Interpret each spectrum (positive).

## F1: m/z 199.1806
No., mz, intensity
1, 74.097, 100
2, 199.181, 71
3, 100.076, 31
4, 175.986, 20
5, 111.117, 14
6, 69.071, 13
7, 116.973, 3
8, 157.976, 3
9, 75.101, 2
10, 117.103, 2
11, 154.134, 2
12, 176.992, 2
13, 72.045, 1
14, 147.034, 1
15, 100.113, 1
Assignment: Fragments with one fitting formula: 111.117 C8H15+, 100.076 C5H10NO+. RT = 30.9 min

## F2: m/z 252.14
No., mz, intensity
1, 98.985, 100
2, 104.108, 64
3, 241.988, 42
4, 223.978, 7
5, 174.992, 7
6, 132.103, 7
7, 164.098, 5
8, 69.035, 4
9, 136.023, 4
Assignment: Fragments with one fitting formula: 132.103 C6H14NO2+, 104.108 C5H14NO+. Commonly read as 104.108 (choline), though other structures fit. RT = 30.9 min

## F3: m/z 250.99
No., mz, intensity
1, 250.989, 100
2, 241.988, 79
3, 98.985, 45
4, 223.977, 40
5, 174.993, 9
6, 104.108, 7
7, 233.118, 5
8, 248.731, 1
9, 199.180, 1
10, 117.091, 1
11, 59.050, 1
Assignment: Likely inorganic or metal-containing ion. RT = 31.3 min

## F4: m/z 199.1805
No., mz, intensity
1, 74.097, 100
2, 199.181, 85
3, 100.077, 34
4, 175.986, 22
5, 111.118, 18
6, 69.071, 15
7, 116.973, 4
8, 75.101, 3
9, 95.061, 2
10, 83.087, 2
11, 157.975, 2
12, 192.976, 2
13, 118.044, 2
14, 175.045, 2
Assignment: Fragments with one fitting formula: 111.118 C8H15+, 100.077 C5H10NO+. RT = 31.1 min

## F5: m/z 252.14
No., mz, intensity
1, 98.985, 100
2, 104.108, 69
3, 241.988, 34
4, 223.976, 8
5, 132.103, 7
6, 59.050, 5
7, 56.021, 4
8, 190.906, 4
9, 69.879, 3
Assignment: Fragments with one fitting formula: 132.103 C6H14NO2+, 104.108 C5H14NO+. Commonly read as 104.108 (choline), though other structures fit. RT = 31.1 min

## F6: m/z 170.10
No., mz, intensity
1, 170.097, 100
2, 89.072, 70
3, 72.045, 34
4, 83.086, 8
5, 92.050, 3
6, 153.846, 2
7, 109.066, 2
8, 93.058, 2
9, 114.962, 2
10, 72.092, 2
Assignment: Fragments with one fitting formula: 83.086 C6H11+. RT = 31.3 min

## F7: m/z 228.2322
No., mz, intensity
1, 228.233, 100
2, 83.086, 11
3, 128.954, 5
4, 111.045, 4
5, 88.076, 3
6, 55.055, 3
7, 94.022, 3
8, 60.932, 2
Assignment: Fragments with one fitting formula: 88.076 C4H10NO+, 83.086 C6H11+, 55.055 C4H7+. RT = 31.1 min

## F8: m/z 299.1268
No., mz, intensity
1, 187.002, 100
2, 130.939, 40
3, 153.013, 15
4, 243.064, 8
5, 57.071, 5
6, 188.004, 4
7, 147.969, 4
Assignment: No confident match or formula. RT = 30.8 min

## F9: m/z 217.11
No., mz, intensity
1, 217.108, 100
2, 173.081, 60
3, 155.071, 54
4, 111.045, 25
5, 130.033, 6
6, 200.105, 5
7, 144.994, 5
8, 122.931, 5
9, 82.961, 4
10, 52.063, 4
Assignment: Unknown. RT = 31.0 min

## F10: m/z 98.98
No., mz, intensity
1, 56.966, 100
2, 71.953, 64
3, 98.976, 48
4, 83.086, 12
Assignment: Likely inorganic or metal-containing ion. RT = 31.0 min

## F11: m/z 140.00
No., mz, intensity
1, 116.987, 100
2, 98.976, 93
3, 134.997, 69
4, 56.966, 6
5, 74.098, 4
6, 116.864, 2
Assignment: Likely inorganic or metal-containing ion. RT = 31.1 min

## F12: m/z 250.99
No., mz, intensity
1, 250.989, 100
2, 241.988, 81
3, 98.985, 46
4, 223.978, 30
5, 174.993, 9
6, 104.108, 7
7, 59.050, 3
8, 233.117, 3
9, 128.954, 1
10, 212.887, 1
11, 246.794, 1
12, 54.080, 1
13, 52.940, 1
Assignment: Likely inorganic or metal-containing ion. RT = 31.1 min

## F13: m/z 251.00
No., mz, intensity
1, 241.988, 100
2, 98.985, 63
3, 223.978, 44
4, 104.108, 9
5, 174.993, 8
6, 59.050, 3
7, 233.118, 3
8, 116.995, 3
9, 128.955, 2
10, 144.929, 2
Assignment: Likely inorganic or metal-containing ion. RT = 31.1 min

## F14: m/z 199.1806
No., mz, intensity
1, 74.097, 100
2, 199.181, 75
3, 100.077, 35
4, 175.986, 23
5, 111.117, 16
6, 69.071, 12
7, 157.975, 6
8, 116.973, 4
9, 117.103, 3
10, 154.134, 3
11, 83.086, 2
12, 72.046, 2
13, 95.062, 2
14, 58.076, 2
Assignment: Fragments with one fitting formula: 111.117 C8H15+, 100.077 C5H10NO+. RT = 31.3 min

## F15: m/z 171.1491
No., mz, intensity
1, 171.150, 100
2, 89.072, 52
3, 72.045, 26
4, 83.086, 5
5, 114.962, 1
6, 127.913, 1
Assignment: Fragments with one fitting formula: 89.072 C3H9N2O+, 83.086 C6H11+. RT = 31.0 min

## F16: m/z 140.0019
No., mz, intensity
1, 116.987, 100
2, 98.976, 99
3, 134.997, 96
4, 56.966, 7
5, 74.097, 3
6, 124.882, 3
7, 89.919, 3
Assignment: Likely inorganic or metal-containing ion. RT = 31.3 min

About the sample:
Species: Mesorhizobium_sp
Acquired on: Q Exactive
Preparation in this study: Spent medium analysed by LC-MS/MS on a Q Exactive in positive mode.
Run details: strain: URHA0056; material: spent medium; method: Q Exactive, positive mode, LC-MS/MS; treatment: bacterial isolate incubation in plant exudates
Study: Avena isolates exudates uptake
Keywords: Avena, isolates, exudates, uptake
